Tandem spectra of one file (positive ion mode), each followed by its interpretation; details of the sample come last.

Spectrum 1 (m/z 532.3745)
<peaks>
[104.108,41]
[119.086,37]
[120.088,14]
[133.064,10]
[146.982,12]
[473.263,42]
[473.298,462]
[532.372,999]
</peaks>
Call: Probably PC O-18:0, C26H56NO6P, as [M+Na]+. RT 175 s.
Assigned peaks: 532.372 precursor; 473.298 C23H47NaO6P+; 119.086 C9H11+

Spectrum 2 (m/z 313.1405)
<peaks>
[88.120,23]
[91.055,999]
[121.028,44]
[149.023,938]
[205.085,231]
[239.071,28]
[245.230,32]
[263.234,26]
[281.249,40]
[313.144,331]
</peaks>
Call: [M+H]+ of C19H20O4; a weak lead is Benzyl butyl phthalate, CCCCOC(=O)c1ccccc1C(=O)OCc1ccccc1 or something close to it. Class: Benzene and substituted derivatives. RT 176 s.
Assigned peaks: 313.144 precursor; 205.085 C12H13O3+; 149.023 C8H5O3+; 121.028 C7H5O2+; 91.055 C7H7+
Candidates for C19H20O4 [M+H]+, with the chance of each: Benzyl butyl phthalate, CCCCOC(=O)c1ccccc1C(=O)OCc1ccccc1 0.58; none of these 0.42

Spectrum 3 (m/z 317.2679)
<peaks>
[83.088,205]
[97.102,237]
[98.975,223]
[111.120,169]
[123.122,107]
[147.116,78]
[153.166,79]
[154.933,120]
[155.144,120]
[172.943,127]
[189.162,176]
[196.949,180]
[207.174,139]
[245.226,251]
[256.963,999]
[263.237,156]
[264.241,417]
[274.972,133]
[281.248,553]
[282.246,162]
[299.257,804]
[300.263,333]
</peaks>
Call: Ion C18H37O4+, likely [M+H]+ of C18H36O4; structure open. RT 176 s.

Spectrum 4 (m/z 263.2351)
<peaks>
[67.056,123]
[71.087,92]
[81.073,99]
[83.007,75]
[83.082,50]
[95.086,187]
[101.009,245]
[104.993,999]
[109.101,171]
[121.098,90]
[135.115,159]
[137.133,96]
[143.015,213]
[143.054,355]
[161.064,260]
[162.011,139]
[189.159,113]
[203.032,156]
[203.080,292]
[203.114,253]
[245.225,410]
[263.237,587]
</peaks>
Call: Ion formula probably C18H31O+. This scan alone may not settle the call. RT 178 s.

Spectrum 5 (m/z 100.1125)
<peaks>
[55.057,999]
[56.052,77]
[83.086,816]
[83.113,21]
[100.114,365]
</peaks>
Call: Composition C6H14N+; not identified further. RT 180 s.

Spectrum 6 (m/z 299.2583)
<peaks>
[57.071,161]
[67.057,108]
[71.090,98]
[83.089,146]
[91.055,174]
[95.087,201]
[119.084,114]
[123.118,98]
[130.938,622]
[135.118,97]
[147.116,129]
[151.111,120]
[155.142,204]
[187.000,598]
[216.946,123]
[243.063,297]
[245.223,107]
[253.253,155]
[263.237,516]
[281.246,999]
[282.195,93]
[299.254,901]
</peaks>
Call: Mass differences fit 2 H2O to 263.237, CH2O2 to 253.253. Small ions: 123.118 C9H15+. RT 181 s.

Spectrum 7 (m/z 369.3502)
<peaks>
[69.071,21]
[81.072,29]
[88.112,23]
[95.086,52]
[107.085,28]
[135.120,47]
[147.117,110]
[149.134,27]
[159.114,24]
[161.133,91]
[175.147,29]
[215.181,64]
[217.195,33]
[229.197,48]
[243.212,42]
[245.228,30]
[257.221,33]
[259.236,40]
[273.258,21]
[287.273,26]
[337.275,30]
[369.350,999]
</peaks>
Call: Composition C27H45+; not identified further. RT 181 s.

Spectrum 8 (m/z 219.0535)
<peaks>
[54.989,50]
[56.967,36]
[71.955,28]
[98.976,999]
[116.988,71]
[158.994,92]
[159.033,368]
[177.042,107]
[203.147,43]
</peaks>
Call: Reads as metal adduct ion. RT 183 s.

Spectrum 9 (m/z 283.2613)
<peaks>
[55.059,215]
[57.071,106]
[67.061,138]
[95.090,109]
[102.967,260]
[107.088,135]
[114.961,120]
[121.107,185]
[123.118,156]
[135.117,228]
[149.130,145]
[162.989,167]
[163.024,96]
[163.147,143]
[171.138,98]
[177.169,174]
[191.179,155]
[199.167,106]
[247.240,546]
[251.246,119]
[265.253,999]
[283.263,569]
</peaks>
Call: Ion formula probably C18H35O2+. May be an in-source fragment. RT 184 s.

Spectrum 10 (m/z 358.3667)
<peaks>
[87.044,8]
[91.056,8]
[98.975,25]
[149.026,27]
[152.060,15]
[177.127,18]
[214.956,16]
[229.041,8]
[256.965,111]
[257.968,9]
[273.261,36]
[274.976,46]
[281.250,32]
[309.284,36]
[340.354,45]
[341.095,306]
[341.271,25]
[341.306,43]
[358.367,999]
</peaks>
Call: Ion formula probably C22H48NO2+. RT 184 s.

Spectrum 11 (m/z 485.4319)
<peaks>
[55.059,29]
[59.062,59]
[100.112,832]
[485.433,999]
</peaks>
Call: Ion formula probably C28H57N2O4+. RT 185 s.
Assigned peaks: 485.433 precursor; 100.112 C6H14N+

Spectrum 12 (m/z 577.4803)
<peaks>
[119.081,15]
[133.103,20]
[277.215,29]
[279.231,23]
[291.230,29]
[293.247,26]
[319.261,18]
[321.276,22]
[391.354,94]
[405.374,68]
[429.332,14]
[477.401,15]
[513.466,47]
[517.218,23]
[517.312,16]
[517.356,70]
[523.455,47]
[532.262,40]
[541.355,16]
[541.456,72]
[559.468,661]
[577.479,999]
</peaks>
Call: Ion formula probably C36H65O5+. RT 185 s.
Assigned peaks: 577.479 precursor; 559.468 C36H63O4+; 513.466 C35H61O2+; 405.374 C27H49O2+; 391.354 C26H47O2+; 293.247 C19H33O2+; 291.230 C19H31O2+; 277.215 C18H29O2+

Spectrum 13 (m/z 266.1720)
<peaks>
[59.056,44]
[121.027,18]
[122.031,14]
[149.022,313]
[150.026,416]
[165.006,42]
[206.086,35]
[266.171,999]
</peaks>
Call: Ion formula probably C13H25NNaO3+. This ion alone may not settle the call. RT 186 s.

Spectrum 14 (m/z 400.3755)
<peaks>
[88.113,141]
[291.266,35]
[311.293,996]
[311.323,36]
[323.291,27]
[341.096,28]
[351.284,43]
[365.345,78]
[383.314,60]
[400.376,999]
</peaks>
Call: Ion formula probably C24H50NO3+. This scan alone may not settle the call. RT 187 s.
Assigned peaks: 400.376 precursor; 311.293 C20H39O2+
Candidates for C24H50NO3 [M]+, with the chance of each: 2-hydroxyethyl-dimethyl-(2-octadecanoyloxyethyl)azanium, CCCCCCCCCCCCCCCCCC(=O)OCC[N+](C)(C)CCO 0.35; none of these 0.65

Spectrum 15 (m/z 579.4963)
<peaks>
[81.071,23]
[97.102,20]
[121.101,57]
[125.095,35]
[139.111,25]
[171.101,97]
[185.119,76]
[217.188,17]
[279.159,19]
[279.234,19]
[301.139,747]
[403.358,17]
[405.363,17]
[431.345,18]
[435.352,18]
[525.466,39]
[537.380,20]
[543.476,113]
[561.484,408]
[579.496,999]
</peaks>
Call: Mass differences fit H2O to 561.484, 2 H2O to 543.476. Small ions: 121.101 C9H13+. Tentative formulas, best first: C34H68NaO5+ (score 0.16, explains 65%); C31H67N2O7+ (score 0.13, explains 66%). RT 187 s.

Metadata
Organism or sample type: Homo sapiens
Preparation in this study: Serum lipid extraction.
Sample metadata: material: serum; method: LC-QTOF positive mode; clinical group: benign multiple sclerosis
Project: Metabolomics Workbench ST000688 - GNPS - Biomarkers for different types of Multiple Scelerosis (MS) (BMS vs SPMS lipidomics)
